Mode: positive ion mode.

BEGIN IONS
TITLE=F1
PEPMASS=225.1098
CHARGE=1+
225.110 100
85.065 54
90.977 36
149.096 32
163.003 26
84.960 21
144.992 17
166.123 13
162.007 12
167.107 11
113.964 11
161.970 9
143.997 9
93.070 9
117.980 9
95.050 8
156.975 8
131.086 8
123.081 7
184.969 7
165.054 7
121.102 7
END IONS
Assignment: The ion is C10H18NaO4+. A better scan would help confirm this. RT 1.5 min.

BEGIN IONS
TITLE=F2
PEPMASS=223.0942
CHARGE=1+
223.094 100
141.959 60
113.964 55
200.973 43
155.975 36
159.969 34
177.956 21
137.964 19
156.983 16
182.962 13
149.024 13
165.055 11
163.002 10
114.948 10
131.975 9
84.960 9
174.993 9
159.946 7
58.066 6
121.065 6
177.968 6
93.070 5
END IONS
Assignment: The ion is C10H16NaO4+. This ion alone may not settle the call. Much of the strong signal is not assigned to this ion. RT 1.6 min.

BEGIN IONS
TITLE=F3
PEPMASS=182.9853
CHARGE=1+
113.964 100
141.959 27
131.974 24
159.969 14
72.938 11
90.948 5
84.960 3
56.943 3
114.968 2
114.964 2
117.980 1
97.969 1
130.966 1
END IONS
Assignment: Reads as inorganic or metal-containing ion. Estimated probability 0.80. RT 1.4 min.

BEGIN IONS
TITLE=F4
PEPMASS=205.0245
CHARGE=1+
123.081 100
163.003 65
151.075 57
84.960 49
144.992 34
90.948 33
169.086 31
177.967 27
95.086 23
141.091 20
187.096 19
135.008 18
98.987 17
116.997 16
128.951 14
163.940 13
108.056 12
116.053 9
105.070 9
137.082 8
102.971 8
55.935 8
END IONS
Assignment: Reads as inorganic or metal-containing ion. Estimated probability 0.80. RT 1.7 min.

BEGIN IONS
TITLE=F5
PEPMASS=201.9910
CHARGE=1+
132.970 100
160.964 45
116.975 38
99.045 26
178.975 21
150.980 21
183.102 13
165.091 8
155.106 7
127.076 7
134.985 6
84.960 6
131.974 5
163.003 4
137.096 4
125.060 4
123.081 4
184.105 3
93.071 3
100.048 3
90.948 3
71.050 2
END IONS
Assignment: Reads as iron adduct ion (FeC4H8N3O3+). Estimated probability 0.90. RT 1.7 min.

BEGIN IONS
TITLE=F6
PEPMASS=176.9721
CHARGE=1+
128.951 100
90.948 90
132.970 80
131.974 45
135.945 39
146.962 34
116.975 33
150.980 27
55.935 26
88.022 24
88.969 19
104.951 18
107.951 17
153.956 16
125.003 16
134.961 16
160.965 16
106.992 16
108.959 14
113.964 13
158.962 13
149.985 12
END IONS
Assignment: Reads as inorganic or metal-containing ion. Estimated probability 0.80. RT 1.7 min.

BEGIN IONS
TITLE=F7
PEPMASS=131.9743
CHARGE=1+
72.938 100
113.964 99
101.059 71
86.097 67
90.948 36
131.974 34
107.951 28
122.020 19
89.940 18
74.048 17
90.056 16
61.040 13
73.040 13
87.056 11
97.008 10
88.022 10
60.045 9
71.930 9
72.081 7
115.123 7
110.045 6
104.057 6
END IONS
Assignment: Reads as iron adduct ion (FeC2H6NO2+). Estimated probability 0.97. RT 1.7 min.

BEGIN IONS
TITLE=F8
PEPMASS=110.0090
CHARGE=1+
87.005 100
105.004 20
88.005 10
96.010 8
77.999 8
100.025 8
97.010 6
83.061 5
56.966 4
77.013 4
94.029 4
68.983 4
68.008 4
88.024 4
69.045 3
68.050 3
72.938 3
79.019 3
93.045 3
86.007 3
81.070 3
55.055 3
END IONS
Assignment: Reads as magnesium adduct ion (MgC3H4NO2+). Estimated probability 0.94. RT 1.6 min.

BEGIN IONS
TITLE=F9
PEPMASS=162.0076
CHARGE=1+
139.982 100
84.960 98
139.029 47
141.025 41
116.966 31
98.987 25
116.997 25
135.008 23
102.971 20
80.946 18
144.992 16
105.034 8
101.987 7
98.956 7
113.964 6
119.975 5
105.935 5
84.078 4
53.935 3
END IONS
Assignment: Reads as inorganic or metal-containing ion. Estimated probability 0.80. RT 1.7 min.

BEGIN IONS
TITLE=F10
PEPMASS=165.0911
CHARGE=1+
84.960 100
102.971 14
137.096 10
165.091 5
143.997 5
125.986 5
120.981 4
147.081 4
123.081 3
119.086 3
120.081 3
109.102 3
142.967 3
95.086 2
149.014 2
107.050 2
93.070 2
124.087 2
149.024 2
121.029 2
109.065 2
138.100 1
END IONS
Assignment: The ion is C10H13O2+. Much of the strong signal is not assigned to this ion. RT 1.8 min.

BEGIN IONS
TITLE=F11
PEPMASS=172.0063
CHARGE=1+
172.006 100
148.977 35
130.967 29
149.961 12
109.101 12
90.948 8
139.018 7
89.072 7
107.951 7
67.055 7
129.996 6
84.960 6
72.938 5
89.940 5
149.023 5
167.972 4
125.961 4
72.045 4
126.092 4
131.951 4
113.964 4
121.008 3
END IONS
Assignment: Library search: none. No formula scored well. Losses from the precursor: C2H2O to 129.996. RT 1.6 min.

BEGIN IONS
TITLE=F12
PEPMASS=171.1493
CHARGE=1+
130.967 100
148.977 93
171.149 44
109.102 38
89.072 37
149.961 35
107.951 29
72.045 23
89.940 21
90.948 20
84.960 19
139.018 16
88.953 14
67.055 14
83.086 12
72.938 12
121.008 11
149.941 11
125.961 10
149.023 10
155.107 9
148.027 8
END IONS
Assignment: Ion formula probably C9H19N2O+. Much of the strong signal is not assigned to this ion. RT 1.5 min.

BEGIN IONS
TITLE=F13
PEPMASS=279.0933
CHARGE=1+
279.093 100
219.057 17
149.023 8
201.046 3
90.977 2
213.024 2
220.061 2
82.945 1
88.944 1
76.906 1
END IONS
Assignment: Ion formula probably C18H16OP+. RT 1.7 min.

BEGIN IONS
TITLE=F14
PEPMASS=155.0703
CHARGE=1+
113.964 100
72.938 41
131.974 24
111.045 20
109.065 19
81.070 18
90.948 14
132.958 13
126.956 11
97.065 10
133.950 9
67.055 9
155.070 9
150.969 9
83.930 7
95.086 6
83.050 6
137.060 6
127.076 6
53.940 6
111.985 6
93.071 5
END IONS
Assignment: The ion is C8H11O3+. Much of the strong signal is not assigned to this ion. RT 1.4 min.

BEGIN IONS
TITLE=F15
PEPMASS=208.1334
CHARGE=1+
149.060 100 C9H9O2+ loss of C3H9N
84.960 25
208.133 17 C12H18NO2+ precursor
150.063 15
184.970 9
58.066 9 C3H8N+ dimethyliminium
125.986 8
158.988 7
105.034 6 C7H5O+ benzoyl
143.997 6
102.971 6
186.982 5
140.972 3
81.004 3
130.066 3
END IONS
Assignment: [M]+ of C12H18NO2, probably Benzoylcholine, C[N+](C)(C)CCOC(=O)c1ccccc1. Estimated probability 0.80. RT 1.6 min.
Ranked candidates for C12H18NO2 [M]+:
  Benzoylcholine, C[N+](C)(C)CCOC(=O)c1ccccc1 0.80
  none of these 0.20

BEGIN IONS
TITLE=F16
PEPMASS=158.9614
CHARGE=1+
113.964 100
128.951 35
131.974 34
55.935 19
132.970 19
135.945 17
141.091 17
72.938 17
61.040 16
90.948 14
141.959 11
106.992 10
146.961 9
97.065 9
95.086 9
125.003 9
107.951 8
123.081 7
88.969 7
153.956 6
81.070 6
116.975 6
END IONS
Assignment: Reads as inorganic or metal-containing ion. Estimated probability 0.80. RT 1.5 min.

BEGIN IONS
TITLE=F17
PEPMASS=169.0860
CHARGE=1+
123.081 100 C8H11O+ loss of CH2O2
147.025 87
95.086 47 C7H11+ loss of C2H2O3
119.030 40
146.030 28
169.086 27 C9H13O3+ precursor
128.019 27
151.075 23 C9H11O2+ loss of H2O
79.055 18 C6H7+ loss of C3H6O3
81.070 16 C6H9+ loss of C3H4O3
109.065 15 C7H9O+ loss of C2H4O2
165.036 14
137.041 13
105.070 12 C8H9+ loss of CH2O2 + H2O
129.015 10
93.070 9 C7H9+ loss of C2H4O3
89.060 8 C4H9O2+ loss of C5H4O
88.953 8
124.084 7
111.044 7 C6H7O2+ loss of C3H6O
118.035 7
148.026 6
END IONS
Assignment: Likely formula C9H12O3 ([M+H]+, ion C9H13O3+). Estimated probability 0.82. RT 1.7 min.

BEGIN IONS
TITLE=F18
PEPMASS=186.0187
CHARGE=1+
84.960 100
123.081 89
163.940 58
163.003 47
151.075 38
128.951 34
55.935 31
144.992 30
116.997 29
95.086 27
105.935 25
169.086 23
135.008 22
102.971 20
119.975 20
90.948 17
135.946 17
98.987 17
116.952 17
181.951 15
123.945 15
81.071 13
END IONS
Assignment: Reads as inorganic or metal-containing ion. Estimated probability 0.80. RT 1.7 min.

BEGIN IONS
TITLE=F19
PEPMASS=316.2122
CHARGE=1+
316.212 100 C16H30NO5+ precursor
216.123 74 C10H18NO4+ loss of C6H12O
159.065 22 C7H11O4+ loss of C9H19NO
176.092 17 C7H14NO4+ loss of C9H16O
87.044 6 C4H7O2+
311.287 5
214.776 5
91.888 5
100.056 4
67.890 4
END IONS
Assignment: Tentatively COC(=O)CCC(=O)OCCN1C(C)(C)CC(O)CC1(C)C (C16H29NO5, [M+H]+). Estimated probability 0.62. RT 1.4 min.
Ranked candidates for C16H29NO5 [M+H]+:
  COC(=O)CCC(=O)OCCN1C(C)(C)CC(O)CC1(C)C 0.62
  C=C(CC(=O)OC)OOCCN1C(C)(C)CC(O)CC1(C)C 0.06
  COC(=O)CCC(=O)OCCN1C(C)(C)CCC(O)C1(C)C 0.03
  none of these 0.29

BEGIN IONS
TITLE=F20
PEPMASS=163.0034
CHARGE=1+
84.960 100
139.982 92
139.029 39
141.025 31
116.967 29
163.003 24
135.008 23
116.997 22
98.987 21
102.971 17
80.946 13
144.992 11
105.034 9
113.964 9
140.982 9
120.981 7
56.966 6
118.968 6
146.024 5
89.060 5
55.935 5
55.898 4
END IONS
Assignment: Reads as inorganic or metal-containing ion. Estimated probability 0.80. RT 1.5 min.

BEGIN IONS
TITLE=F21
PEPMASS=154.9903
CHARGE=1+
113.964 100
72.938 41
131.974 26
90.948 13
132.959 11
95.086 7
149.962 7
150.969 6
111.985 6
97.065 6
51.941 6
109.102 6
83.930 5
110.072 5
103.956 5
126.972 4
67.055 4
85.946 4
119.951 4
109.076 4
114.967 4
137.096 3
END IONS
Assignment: Reads as inorganic or metal-containing ion. Estimated probability 0.80. RT 1.5 min.

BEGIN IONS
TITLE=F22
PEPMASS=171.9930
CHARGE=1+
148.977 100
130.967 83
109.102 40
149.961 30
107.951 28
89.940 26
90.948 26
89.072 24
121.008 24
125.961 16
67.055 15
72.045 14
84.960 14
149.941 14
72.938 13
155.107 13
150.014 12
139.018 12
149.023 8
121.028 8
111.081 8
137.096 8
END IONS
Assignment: Reads as inorganic or metal-containing ion. Estimated probability 0.80. RT 1.7 min.

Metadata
Organism listed for the study: Homo sapiens
Mass spectrometer: Q Exactive
Study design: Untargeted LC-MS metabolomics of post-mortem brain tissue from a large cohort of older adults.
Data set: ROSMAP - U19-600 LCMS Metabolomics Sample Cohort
